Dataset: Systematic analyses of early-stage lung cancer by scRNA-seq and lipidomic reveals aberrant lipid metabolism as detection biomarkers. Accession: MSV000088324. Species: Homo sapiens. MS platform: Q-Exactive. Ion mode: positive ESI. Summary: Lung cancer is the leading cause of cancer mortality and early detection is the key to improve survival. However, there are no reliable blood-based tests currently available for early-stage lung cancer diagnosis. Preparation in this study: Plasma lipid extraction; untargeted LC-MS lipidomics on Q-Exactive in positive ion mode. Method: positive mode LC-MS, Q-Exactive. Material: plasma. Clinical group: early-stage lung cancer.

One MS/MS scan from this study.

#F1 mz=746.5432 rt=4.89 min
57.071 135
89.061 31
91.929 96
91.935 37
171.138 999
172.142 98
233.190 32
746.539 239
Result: By mass alone: 57.071 C4H9+. Candidate ion formulas, none certain: C40H76NO11+ 0.13.
